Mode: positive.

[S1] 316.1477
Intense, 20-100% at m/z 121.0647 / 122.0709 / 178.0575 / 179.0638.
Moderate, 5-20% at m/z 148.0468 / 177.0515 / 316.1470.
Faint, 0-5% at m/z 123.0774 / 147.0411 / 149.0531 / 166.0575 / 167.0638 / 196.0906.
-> Fragments with one fitting formula: 122.0709 C6H8N3+, 121.0647 C8H9O+. RT 443 s.

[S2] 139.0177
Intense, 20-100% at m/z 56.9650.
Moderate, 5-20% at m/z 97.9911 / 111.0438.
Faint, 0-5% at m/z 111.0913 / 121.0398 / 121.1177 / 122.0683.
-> Likely calcium adduct ion: CaC4H7N2O+. A better scan would help confirm this. RT 443 s.

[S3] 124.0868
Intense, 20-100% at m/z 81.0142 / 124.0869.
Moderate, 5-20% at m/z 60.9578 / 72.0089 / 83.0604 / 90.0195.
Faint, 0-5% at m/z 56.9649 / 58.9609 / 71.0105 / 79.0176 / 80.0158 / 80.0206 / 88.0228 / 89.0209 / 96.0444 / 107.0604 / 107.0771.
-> Fragments with one fitting formula: 83.0604 C4H7N2+. RT 444 s.

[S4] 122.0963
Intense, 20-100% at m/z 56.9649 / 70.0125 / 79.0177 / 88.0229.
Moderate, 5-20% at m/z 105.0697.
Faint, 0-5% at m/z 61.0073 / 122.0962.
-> Best ion formula, uncertain: C8H12N+. The call may need more than this one scan. Some main peaks are unassigned, so the spectrum may be mixed. RT 444 s.

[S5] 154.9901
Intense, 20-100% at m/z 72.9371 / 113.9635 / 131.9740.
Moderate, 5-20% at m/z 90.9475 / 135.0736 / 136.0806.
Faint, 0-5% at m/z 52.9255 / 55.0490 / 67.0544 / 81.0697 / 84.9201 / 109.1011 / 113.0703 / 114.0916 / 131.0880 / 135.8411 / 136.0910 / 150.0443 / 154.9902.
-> Reads as inorganic or metal-containing ion. RT 445 s.

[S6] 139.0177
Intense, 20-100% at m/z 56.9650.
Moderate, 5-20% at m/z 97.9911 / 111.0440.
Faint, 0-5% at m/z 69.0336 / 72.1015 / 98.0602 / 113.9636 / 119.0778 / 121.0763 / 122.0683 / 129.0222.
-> Likely calcium adduct ion: CaC4H7N2O+. A better scan would help confirm this. RT 446 s.

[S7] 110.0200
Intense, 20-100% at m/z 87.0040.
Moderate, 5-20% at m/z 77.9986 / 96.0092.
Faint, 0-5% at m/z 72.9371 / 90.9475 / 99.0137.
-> Likely magnesium adduct ion: MgC2H4N3O+. A better scan would help confirm this. RT 446 s.

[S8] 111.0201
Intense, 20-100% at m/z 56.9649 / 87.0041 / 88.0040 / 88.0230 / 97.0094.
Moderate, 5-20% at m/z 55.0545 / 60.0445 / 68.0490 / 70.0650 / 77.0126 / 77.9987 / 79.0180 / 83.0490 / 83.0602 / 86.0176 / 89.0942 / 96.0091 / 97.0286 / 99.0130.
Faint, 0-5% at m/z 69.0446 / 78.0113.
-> Unknown. RT 446 s.

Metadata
Organism or sample type: Nicotiana benthamiana
Mass spectrometer: Q Exactive
Treatment: fed cinnamic acid-d6
Genotype: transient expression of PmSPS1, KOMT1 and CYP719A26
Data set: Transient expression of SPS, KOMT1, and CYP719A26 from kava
